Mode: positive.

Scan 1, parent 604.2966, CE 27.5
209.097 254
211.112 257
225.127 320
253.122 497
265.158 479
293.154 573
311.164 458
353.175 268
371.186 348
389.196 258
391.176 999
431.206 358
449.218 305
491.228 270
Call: No annotation.

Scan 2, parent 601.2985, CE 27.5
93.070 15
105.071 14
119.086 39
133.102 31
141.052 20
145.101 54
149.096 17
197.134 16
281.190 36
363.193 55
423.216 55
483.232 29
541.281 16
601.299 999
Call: Likely formula C31H46O10 ([M+Na]+, ion C31H46NaO10+). (p = 0.82).
Peaks:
  93.070 C7H9+
  105.071 C8H9+
  119.086 C9H11+
  133.102 C10H13+
  141.052 C5H10NaO3+
  145.101 C11H13+
  149.096 C10H13O+
  281.190 C20H25O+
  363.193 C22H28NaO3+
  541.281 C31H41O8+ (loss of H5NaO2)
  601.299 precursor
Possible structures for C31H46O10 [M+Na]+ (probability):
  C=C1C(OC(C)=O)CC(O)C2(C)CC(OC(C)=O)C3=C(C)CC(OC(=O)C(C)C(C)O)C(C(OC(C)=O)C12)C3(C)C: 0.38
  something else: 0.62

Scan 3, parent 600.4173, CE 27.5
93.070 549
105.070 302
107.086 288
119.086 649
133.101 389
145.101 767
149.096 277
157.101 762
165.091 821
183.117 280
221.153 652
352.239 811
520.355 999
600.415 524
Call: Formula candidates: C36H59NO4P+ (95% of fragment height). By mass alone: 165.091 C10H13O2+, 157.101 C12H13+, 149.096 C10H13O+, 145.101 C11H13+, 119.086 C9H11+, 107.086 C8H11+, 105.070 C8H9+, 93.070 C7H9+.

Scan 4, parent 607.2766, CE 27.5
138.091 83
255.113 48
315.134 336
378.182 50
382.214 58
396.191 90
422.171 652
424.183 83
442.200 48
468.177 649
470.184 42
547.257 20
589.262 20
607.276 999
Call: Tentative composition C32H39N4O8+. (p = 0.51).
Peaks:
  138.091 C8H12NO+
  255.113 C15H15N2O2+
  315.134 C17H19N2O4+
  378.182 C22H24N3O3+
  396.191 C22H26N3O4+
  422.171 C23H24N3O5+
  468.177 C24H26N3O7+
  607.276 precursor

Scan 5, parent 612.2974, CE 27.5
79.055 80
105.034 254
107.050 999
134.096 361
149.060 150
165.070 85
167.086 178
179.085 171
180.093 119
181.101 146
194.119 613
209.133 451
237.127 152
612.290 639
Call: By mass alone: 165.070 C13H9+, 134.096 C9H12N+, 107.050 C7H7O+.

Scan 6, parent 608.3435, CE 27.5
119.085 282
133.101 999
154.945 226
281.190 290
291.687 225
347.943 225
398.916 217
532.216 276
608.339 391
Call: By mass alone: 133.101 C10H13+, 119.085 C9H11+.

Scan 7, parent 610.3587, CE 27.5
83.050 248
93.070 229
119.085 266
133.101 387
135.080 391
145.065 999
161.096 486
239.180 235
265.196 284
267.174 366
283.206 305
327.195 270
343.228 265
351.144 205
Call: Tentative composition C32H52NO10+. (p = 0.68).
Peaks:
  83.050 C5H7O+
  93.070 C7H9+
  119.085 C9H11+
  133.101 C10H13+
  135.080 C9H11O+
  145.065 C10H9O+
  161.096 C11H13O+
  239.180 C18H23+
  265.196 C20H25+
  267.174 C19H23O+
  283.206 C20H27O+
  327.195 C21H27O3+
  343.228 C22H31O3+
  351.144 C18H23O7+

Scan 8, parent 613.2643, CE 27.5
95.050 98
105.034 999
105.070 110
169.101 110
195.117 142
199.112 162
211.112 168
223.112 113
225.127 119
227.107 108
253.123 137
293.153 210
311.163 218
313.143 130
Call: Likely formula C33H40O11 ([M+H]+, ion C33H41O11+). (p = 0.81).
Peaks:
  95.050 C6H7O+
  105.034 C7H5O+
  105.070 C8H9+
  169.101 C13H13+
  195.117 C15H15+
  199.112 C14H15O+
  211.112 C15H15O+
  223.112 C16H15O+
  225.127 C16H17O+
  227.107 C15H15O2+
  253.123 C17H17O2+
  293.153 C20H21O2+

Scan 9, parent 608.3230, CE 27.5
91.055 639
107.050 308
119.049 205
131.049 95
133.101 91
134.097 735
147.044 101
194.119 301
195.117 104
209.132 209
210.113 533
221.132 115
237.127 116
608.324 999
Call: Likely formula C35H45NO8 ([M+H]+, ion C35H46NO8+). (p = 0.83).
Peaks:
  91.055 C7H7+
  107.050 C7H7O+
  119.049 C8H7O+
  131.049 C9H7O+
  133.101 C10H13+
  134.097 C9H12N+
  147.044 C9H7O2+
  194.119 C11H16NO2+
  195.117 C15H15+
  209.132 C16H17+
  210.113 C11H16NO3+
  221.132 C17H17+
  608.324 precursor

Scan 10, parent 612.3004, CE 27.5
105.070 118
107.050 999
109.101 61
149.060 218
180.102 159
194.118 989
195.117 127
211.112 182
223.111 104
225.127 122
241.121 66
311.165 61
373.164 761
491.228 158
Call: By mass alone: 109.101 C8H13+, 107.050 C7H7O+, 105.070 C8H9+.

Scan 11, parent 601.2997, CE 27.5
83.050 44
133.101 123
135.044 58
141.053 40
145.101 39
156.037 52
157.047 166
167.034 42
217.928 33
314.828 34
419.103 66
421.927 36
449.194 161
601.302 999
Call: By mass alone: 145.101 C11H13+, 133.101 C10H13+.

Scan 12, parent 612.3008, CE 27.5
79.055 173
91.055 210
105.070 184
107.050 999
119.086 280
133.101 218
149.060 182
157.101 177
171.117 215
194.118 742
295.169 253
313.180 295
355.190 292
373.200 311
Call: By mass alone: 171.117 C13H15+, 157.101 C12H13+, 133.101 C10H13+, 119.086 C9H11+, 107.050 C7H7O+, 105.070 C8H9+, 91.055 C7H7+.

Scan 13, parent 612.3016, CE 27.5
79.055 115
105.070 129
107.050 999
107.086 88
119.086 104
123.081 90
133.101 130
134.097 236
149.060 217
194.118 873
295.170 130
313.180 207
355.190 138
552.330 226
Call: Formula candidates: C30H46NO12+ (86% of fragment height). If C30H46NO12+: peaks explained: 355.190 C22H27O4+, 313.180 C20H25O3+, 295.170 C20H23O2+, 194.118 C11H16NO2+, 149.060 C9H9O2+, 133.101 C10H13+, 123.081 C8H11O+, 119.086 C9H11+, 107.086 C8H11+, 107.050 C7H7O+, 105.070 C8H9+, 79.055 C6H7+.

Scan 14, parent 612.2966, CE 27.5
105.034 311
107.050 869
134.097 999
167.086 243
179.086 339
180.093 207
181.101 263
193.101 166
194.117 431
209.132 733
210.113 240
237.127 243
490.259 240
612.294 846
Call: Formula candidates: C37H42NO7+ (96% of fragment height). By mass alone: 134.097 C9H12N+, 107.050 C7H7O+.

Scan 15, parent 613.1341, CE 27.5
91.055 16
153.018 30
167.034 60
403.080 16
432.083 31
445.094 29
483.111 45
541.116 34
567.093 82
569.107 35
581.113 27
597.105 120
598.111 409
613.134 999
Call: Likely formula C33H24O12 ([M+H]+, ion C33H25O12+). (p = 0.81).
Peaks:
  153.018 C7H5O4+
  167.034 C8H7O4+
  567.093 C31H19O11+ (loss of C2H6O)
  569.107 C31H21O11+ (loss of C2H4O)
  597.105 C32H21O12+ (loss of CH4)
  598.111 C32H22O12+•
  613.134 precursor

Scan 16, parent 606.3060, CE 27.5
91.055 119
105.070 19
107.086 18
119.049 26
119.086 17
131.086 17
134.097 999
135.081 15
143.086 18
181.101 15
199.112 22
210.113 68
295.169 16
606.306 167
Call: Formula candidates: C35H44NO8+ (100% of fragment height). The first would be C35H43NO8 as [M+H]+. If C35H44NO8+: peaks explained: 210.113 C11H16NO3+, 134.097 C9H12N+, 91.055 C7H7+.

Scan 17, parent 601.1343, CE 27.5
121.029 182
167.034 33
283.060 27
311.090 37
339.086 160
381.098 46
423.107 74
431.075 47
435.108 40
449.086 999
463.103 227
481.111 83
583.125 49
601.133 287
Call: Tentative composition C32H25O12+. (p = 0.81).
Peaks:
  121.029 C7H5O2+
  339.086 C19H15O6+
  381.098 C21H17O7+
  423.107 C23H19O8+
  431.075 C24H15O8+
  435.108 C24H19O8+
  449.086 C24H17O9+
  463.103 C25H19O9+
  583.125 C32H23O11+ (loss of H2O)
  601.133 precursor

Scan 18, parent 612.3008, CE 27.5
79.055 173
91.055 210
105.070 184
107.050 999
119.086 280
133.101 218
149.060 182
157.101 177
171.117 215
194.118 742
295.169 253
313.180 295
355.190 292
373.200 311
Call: By mass alone: 171.117 C13H15+, 157.101 C12H13+, 133.101 C10H13+, 119.086 C9H11+, 107.050 C7H7O+, 105.070 C8H9+, 91.055 C7H7+.

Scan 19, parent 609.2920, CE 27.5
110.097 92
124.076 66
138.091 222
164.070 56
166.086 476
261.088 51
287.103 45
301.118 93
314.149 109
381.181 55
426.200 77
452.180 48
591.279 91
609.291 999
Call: By mass alone: 138.091 C8H12NO+, 124.076 C7H10NO+, 110.097 C7H12N+.

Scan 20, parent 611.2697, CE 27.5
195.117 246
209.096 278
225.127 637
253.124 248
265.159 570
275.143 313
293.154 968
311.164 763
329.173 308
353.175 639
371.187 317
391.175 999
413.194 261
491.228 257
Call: Likely formula C30H42O13 ([M+H]+, ion C30H43O13+). (p = 0.86).
Peaks:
  195.117 C15H15+
  209.096 C15H13O+
  225.127 C16H17O+
  265.159 C19H21O+
  275.143 C20H19O+
  293.154 C20H21O2+
  311.164 C20H23O3+
  353.175 C22H25O4+
  391.175 C21H27O7+
  491.228 C26H35O9+

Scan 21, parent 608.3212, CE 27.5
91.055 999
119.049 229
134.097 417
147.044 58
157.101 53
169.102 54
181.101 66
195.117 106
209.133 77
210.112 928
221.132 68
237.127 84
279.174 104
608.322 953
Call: Likely formula C35H45NO8 ([M+H]+, ion C35H46NO8+). (p = 0.85).
Peaks:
  91.055 C7H7+
  119.049 C8H7O+
  134.097 C9H12N+
  147.044 C9H7O2+
  157.101 C12H13+
  169.102 C13H13+
  181.101 C14H13+
  195.117 C15H15+
  209.133 C16H17+
  210.112 C11H16NO3+
  221.132 C17H17+
  237.127 C17H17O+
  279.174 C20H23O+
  608.322 precursor

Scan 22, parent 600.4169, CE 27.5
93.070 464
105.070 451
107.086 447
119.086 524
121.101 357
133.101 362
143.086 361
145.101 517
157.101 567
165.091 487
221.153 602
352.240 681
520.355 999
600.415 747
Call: By mass alone: 165.091 C10H13O2+, 157.101 C12H13+, 145.101 C11H13+, 143.086 C11H11+, 133.101 C10H13+, 121.101 C9H13+, 119.086 C9H11+, 107.086 C8H11+, 105.070 C8H9+.

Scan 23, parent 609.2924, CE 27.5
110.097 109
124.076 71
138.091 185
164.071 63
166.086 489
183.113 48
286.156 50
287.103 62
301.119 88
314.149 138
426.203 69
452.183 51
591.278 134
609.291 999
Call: Formula candidates: C32H41N4O8+ (93% of fragment height). By mass alone: 138.091 C8H12NO+, 124.076 C7H10NO+, 110.097 C7H12N+.

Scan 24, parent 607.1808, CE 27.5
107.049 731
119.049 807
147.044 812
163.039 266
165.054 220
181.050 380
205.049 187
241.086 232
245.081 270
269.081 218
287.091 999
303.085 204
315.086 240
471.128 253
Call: Likely formula C32H30O12 ([M+H]+, ion C32H31O12+). (p = 0.85).
Peaks:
  107.049 C7H7O+
  119.049 C8H7O+
  147.044 C9H7O2+
  163.039 C9H7O3+
  165.054 C9H9O3+
  181.050 C9H9O4+
  205.049 C11H9O4+
  241.086 C15H13O3+
  245.081 C14H13O4+
  269.081 C16H13O4+
  287.091 C16H15O5+
  315.086 C17H15O6+
  471.128 C24H23O10+

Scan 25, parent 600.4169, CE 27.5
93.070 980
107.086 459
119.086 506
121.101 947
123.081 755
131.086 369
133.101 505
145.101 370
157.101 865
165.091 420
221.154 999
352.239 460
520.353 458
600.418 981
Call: By mass alone: 165.091 C10H13O2+, 157.101 C12H13+, 145.101 C11H13+, 133.101 C10H13+, 123.081 C8H11O+, 121.101 C9H13+, 119.086 C9H11+, 107.086 C8H11+, 93.070 C7H9+.

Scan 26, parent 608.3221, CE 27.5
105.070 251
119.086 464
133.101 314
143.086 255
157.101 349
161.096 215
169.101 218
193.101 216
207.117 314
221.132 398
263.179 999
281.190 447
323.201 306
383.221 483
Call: Tentative composition C35H46NO8+. (p = 0.62).
Peaks:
  105.070 C8H9+
  119.086 C9H11+
  133.101 C10H13+
  143.086 C11H11+
  157.101 C12H13+
  161.096 C11H13O+
  169.101 C13H13+
  193.101 C15H13+
  207.117 C16H15+
  221.132 C17H17+
  263.179 C20H23+
  281.190 C20H25O+
  323.201 C22H27O2+
  383.221 C24H31O4+

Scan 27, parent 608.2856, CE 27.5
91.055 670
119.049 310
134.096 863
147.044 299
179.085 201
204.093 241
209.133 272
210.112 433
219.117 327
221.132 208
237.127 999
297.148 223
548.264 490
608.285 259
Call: Formula candidates: C34H42NO9+ (100% of fragment height). If C34H42NO9+: fragment formulas: 548.264 C32H38NO7+, 297.148 C19H21O3+, 237.127 C17H17O+, 221.132 C17H17+, 219.117 C17H15+, 210.112 C11H16NO3+, 209.133 C16H17+, 179.085 C14H11+, 147.044 C9H7O2+, 134.096 C9H12N+, 119.049 C8H7O+, 91.055 C7H7+. Precursor loses C2H4O2 to 548.264.

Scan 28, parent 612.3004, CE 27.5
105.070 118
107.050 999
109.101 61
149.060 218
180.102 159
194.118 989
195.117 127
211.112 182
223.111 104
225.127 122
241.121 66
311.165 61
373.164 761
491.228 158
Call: By mass alone: 109.101 C8H13+, 107.050 C7H7O+, 105.070 C8H9+.

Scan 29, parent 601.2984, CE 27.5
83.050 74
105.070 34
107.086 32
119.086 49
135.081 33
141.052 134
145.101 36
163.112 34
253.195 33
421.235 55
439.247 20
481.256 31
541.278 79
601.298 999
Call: Tentative composition C31H46NaO10+. (p = 0.90).
Peaks:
  83.050 C5H7O+
  105.070 C8H9+
  107.086 C8H11+
  119.086 C9H11+
  135.081 C9H11O+
  141.052 C5H10NaO3+
  145.101 C11H13+
  163.112 C11H15O+
  253.195 C19H25+
  421.235 C25H34NaO4+
  439.247 C25H36NaO5+
  481.256 C27H38NaO6+
  541.278 C29H42NaO8+ (loss of C2H4O2)
  601.298 precursor

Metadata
Organism listed for the study: Taxus wallichiana var. chinensis
Mass spectrometer: Q Exactive
Title: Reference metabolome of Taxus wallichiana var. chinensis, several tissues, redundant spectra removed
